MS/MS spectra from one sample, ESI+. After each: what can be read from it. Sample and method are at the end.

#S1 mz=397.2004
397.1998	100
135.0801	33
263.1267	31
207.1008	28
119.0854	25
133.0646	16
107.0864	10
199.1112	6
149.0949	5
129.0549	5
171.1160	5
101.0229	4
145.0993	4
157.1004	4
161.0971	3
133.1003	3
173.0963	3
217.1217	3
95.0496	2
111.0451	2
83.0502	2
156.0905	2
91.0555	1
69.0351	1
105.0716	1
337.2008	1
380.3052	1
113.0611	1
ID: Tentative composition C24H29O5+. Confidence 0.58. Observed at 1.1 min.
Annotated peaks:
  397.1998: C24H29O5+ precursor
  263.1267: C15H19O4+
  217.1217: C14H17O2+
  207.1008: C12H15O3+
  199.1112: C14H15O+
  173.0963: C12H13O+
  171.1160: C13H15+
  161.0971: C11H13O+
  157.1004: C12H13+
  135.0801: C9H11O+
  133.1003: C10H13+
  133.0646: C9H9O+
  129.0549: C6H9O3+
  119.0854: C9H11+
  107.0864: C8H11+
  101.0229: C4H5O3+
  95.0496: C6H7O+
Candidates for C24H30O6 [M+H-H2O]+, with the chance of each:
  Dimethyldibenzylidene sorbitol, Cc1ccc(C2OC3COC(c4ccc(C)c(C)c4)OC3C(C(O)CO)O2)cc1C, p=0.10
  Cc1cc(C)cc(C2OC3COC(c4cc(C)cc(C)c4)OC3C(C(O)CO)O2)c1, p=0.03
  other, p=0.87

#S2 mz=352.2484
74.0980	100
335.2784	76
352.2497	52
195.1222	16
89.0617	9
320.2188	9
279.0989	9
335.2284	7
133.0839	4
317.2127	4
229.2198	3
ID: Ion formula C20H34NO4+; adduct and structure open. This scan alone may not settle the call. Some main peaks are unassigned, so the spectrum may be mixed. Observed at 1.2 min.

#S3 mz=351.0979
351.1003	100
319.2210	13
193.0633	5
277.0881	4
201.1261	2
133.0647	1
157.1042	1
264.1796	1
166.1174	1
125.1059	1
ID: Tentative composition C19H20KO4+. Another ion of the same compound would help confirm this. Observed at 1.1 min.

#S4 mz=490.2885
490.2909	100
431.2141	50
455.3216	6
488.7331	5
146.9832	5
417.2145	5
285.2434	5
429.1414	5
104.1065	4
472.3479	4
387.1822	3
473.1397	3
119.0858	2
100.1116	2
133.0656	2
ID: Precursor loses C3H9N to 431.2141. Low-mass fragments fit 104.1065 C5H14NO+. Observed at 1.2 min.

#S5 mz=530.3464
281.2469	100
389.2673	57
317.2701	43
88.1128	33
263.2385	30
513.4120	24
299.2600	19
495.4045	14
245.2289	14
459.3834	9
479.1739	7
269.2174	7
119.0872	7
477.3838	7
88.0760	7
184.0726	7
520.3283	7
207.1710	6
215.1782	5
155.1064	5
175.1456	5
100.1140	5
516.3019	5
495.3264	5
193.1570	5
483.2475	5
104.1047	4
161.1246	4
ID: Low-mass fragments fit 88.1128 C5H14N+, 88.0760 C4H10NO+. Observed at 1.3 min.

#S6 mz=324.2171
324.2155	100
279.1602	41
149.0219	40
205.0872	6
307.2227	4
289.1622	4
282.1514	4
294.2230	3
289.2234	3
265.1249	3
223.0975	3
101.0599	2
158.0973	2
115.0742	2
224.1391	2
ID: Tentative composition C18H30NO4+. This scan alone may not settle the call. Observed at 1.1 min.

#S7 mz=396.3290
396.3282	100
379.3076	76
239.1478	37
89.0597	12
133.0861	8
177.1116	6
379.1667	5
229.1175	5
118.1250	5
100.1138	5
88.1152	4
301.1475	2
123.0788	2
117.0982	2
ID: Low-mass fragments fit 133.0861 C6H13O3+, 89.0597 C4H9O2+. Observed at 1.1 min.

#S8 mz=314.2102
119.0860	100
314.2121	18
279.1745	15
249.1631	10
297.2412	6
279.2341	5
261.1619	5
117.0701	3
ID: Likely formula C20H24O2 ([M+NH4]+, ion C20H28NO2+). Confidence 0.79. Observed at 1.3 min.
Annotated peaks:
  314.2121: C20H28NO2+ precursor
  279.1745: C20H23O+ (H2O + NH3 lost)
  249.1631: C19H21+ (CH7NO2 lost)
  119.0860: C9H11+

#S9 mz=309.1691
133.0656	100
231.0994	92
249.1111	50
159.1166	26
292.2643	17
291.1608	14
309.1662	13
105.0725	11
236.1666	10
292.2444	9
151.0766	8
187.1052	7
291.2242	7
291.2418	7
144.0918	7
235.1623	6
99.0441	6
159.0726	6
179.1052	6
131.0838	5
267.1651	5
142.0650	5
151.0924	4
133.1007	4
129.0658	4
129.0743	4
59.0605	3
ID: Tentative composition C17H25O5+. This spectrum alone may not be enough to confirm it. Confidence 0.50. Observed at 1.2 min.
Annotated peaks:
  309.1662: C17H25O5+ precursor
  291.1608: C17H23O4+ (H2O lost)
  249.1111: C14H17O4+ (C3H8O lost)
  159.1166: C12H15+
  133.0656: C9H9O+
  99.0441: C5H7O2+

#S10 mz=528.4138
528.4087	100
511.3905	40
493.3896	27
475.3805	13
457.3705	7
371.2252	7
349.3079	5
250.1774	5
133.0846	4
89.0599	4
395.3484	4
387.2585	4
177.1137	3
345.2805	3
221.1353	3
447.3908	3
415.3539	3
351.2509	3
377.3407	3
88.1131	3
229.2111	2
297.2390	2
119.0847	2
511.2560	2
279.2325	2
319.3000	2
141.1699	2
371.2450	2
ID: Low-mass fragments fit 119.0847 C9H11+, 89.0599 C4H9O2+. Observed at 1.1 min.

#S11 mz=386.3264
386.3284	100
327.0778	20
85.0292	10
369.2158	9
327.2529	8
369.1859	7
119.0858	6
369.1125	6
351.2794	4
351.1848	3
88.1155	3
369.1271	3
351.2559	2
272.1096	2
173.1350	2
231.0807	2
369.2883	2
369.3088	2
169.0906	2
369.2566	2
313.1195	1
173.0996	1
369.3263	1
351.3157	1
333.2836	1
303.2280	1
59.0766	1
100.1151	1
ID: Tentative composition C22H44NO4+. Observed at 1.3 min.

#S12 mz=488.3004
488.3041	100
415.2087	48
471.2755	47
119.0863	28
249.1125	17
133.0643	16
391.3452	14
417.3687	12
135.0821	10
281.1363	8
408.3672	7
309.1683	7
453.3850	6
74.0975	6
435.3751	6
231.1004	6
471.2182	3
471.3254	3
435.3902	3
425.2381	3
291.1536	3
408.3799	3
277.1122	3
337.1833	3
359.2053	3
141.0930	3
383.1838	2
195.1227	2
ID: Precursor loses NH3 to 471.2755. Low-mass fragments fit 119.0863 C9H11+. Observed at 1.2 min.

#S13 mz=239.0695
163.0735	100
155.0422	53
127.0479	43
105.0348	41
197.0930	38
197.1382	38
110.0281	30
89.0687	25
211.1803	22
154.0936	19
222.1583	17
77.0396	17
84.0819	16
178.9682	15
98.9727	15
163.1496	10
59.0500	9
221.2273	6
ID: Precursor loses C5H7NO3 to 110.0281. Low-mass fragments fit 59.0500 C3H7O+. Observed at 1.1 min.

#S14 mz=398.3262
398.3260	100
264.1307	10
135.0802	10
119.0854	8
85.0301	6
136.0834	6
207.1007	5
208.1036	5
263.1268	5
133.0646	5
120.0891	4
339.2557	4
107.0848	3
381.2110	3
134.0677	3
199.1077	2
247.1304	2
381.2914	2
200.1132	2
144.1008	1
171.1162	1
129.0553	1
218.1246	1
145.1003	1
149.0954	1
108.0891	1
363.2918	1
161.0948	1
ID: Tentative composition C23H44NO4+. Observed at 1.2 min.

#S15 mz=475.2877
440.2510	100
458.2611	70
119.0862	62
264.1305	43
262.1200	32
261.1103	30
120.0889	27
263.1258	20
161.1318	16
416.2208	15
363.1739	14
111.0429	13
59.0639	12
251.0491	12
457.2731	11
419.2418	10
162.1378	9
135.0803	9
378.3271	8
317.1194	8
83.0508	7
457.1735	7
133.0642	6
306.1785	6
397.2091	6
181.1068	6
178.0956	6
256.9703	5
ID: Precursor loses NH3 to 458.2611, H2O + NH3 to 440.2510. Low-mass fragments fit 161.1318 C12H17+, 119.0862 C9H11+. Formula candidates: C23H40N4NaO5+ (78% of fragment height). Observed at 1.1 min.

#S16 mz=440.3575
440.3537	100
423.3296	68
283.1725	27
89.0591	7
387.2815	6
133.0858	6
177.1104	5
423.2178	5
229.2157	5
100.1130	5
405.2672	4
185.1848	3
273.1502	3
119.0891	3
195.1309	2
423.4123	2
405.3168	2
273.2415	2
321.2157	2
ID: Low-mass fragments fit 100.1130 C6H14N+, 89.0591 C4H9O2+. Observed at 1.1 min.

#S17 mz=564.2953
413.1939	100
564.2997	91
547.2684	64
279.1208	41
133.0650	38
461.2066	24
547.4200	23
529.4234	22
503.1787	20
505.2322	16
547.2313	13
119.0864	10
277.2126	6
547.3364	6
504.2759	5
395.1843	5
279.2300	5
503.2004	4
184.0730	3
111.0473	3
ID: Precursor loses NH3 to 547.2684. Low-mass fragments fit 119.0864 C9H11+. Observed at 1.2 min.

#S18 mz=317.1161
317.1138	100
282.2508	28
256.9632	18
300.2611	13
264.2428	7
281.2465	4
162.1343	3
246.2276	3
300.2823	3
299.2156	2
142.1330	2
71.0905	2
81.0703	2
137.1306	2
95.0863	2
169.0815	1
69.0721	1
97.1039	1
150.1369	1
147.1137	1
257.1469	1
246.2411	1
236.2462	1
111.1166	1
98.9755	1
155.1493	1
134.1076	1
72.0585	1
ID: Low-mass fragments fit 95.0863 C7H11+, 81.0703 C6H9+. Observed at 1.1 min.

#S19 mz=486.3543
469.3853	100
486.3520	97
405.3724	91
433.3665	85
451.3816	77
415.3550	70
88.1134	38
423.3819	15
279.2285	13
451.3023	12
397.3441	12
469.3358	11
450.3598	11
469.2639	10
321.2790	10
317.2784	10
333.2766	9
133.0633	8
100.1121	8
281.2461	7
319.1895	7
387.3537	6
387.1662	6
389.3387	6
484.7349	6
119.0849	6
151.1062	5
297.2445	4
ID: Low-mass fragments fit 119.0849 C9H11+, 100.1121 C6H14N+. Observed at 1.2 min.

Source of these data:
Run type: pooled QC
Method: positive mode
Project: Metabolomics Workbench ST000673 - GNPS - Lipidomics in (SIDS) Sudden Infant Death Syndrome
